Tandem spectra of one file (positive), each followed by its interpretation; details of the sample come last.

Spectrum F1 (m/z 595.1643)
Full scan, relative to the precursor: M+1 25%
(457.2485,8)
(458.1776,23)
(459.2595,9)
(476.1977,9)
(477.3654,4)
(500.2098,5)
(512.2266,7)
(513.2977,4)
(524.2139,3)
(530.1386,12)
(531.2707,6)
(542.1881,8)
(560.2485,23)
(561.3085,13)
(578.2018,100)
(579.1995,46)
Best ion formula, uncertain: C27H31O15+. A better scan would help confirm this. Some main peaks are unassigned, so the spectrum may be mixed. RT = 36.7 min CE 35.

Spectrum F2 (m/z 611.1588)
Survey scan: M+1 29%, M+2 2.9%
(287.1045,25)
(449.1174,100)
Composition C27H31O16+; not identified further. A better scan would help confirm this. RT = 36.0 min CE 35.

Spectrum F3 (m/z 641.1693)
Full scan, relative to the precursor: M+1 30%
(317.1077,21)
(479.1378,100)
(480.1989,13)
Best ion formula, uncertain: C28H33O17+. A better scan would help confirm this. (p = 0.87). RT = 36.4 min CE 35.
Candidates for C28H33O17 [M]+, with the chance of each: 24% Petunidin 3,5-O-diglucoside, COc1cc(-c2[o+]c3cc(O)cc(OC4OC(CO)C(O)C(O)C4O)c3cc2OC2OC(CO)C(O)C(O)C2O)cc(O)c1O | 3% COc1cc(-c2[o+]c3cc(OC4OC(CO)C(O)C(O)C4O)cc(O)c3cc2OC2OC(CO)C(O)C(O)C2O)cc(O)c1O | 73% something else
Assigned peaks: 317.1077 = C10H21O11+ | 479.1378 = C19H27O14+

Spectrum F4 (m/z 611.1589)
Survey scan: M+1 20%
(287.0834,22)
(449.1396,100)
Composition C27H31O16+; not identified further. A better scan would help confirm this. Some main peaks are unassigned, so the spectrum may be mixed. RT = 35.9 min CE 35.

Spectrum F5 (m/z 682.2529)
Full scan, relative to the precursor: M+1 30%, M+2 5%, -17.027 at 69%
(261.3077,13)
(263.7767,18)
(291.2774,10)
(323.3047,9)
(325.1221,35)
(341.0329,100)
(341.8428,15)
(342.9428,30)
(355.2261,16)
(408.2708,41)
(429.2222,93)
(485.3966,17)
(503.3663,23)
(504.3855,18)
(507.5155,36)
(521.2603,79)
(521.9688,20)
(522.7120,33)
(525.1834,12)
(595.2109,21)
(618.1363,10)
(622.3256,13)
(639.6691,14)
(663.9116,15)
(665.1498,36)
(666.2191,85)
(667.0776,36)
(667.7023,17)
Formula candidates: C26H45NNaO18+ 0.35. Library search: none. RT = 35.5 min CE 35.

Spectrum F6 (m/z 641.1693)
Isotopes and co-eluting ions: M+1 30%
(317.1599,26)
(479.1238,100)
Best ion formula, uncertain: C28H33O17+. RT = 36.4 min CE 35.

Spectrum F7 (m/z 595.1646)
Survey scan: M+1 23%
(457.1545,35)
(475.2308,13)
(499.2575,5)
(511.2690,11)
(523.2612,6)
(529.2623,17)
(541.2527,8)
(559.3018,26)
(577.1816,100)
Best ion formula, uncertain: C27H31O15+. A better scan would help confirm this. Some main peaks are unassigned, so the spectrum may be mixed. RT = 36.6 min CE 35.

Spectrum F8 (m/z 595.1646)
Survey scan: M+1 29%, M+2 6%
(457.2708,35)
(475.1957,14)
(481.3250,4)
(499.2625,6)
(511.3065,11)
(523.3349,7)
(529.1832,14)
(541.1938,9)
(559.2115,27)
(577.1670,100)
Best ion formula, uncertain: C27H31O15+. A better scan would help confirm this. Some main peaks are unassigned, so the spectrum may be mixed. RT = 36.6 min CE 35.

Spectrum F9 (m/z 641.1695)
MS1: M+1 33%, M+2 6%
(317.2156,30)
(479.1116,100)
Best ion formula, uncertain: C28H33O17+. A better scan would help confirm this. Some main peaks are unassigned, so the spectrum may be mixed. RT = 36.4 min CE 35.

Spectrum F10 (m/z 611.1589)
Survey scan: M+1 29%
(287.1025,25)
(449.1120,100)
Composition C27H31O16+; not identified further. A better scan would help confirm this. RT = 36.0 min CE 35.

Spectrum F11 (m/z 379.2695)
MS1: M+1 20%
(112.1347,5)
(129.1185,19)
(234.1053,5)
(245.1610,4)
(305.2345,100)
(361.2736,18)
Formula candidates: C20H35N4O3+ 0.16. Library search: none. RT = 36.0 min CE 35.

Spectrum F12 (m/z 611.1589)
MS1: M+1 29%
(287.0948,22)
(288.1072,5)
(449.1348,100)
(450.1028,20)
Best ion formula, uncertain: C27H31O16+. A better scan would help confirm this. Some main peaks are unassigned, so the spectrum may be mixed. RT = 36.0 min CE 35.

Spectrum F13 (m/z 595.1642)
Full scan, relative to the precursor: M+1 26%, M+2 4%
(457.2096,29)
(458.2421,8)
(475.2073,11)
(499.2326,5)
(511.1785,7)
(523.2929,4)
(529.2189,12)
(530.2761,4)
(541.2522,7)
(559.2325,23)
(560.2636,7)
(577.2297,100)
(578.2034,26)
Best ion formula, uncertain: C27H31O15+. A better scan would help confirm this. Some main peaks are unassigned, so the spectrum may be mixed. RT = 36.6 min CE 35.

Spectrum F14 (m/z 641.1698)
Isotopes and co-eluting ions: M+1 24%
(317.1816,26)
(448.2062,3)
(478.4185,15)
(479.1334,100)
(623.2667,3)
Composition C28H33O17+; not identified further. A better scan would help confirm this. (p = 0.90). RT = 36.3 min CE 35.
Candidates for C28H33O17 [M]+, with the chance of each: 24% Petunidin 3,5-O-diglucoside, COc1cc(-c2[o+]c3cc(O)cc(OC4OC(CO)C(O)C(O)C4O)c3cc2OC2OC(CO)C(O)C(O)C2O)cc(O)c1O | 3% COc1cc(-c2[o+]c3cc(OC4OC(CO)C(O)C(O)C4O)cc(O)c3cc2OC2OC(CO)C(O)C(O)C2O)cc(O)c1O | 73% something else
Assigned peaks: 479.1334 = C26H23O9+

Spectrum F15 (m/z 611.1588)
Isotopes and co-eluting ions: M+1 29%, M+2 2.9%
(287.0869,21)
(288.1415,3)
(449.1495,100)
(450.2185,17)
Best ion formula, uncertain: C27H31O16+. A better scan would help confirm this. RT = 36.0 min CE 35.

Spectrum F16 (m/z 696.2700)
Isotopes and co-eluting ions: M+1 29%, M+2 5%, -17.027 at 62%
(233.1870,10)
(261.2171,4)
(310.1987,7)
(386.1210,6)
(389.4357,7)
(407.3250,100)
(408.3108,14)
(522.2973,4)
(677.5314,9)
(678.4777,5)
Formula: undetermined. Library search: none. RT = 36.7 min CE 35.

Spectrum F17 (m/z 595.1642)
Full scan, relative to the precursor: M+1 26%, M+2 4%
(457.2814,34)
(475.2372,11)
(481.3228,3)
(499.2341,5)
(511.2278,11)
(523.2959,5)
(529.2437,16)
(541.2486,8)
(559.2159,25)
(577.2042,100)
Best ion formula, uncertain: C27H31O15+. Some main peaks are unassigned, so the spectrum may be mixed. RT = 36.6 min CE 35.

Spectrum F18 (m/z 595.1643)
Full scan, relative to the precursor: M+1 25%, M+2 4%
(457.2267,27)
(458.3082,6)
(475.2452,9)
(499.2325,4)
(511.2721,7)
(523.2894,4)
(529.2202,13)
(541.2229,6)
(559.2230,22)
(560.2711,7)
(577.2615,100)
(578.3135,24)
Best ion formula, uncertain: C27H31O15+. A better scan would help confirm this. Some main peaks are unassigned, so the spectrum may be mixed. RT = 36.7 min CE 35.

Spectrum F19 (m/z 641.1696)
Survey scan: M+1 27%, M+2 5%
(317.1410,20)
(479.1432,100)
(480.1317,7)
Best ion formula, uncertain: C28H33O17+. A better scan would help confirm this. RT = 36.5 min CE 35.

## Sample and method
Listed for the study as a whole: Petroselinum crispum, blank sample
MS platform: LTQ-FT (Thermo Fisher Scientific)
Run details: treatment: cultivation shelf grown; cultivar: Paramount; tissue: root; organism: Petroselinum crispum
Data set: LC-MS analysis of parsley
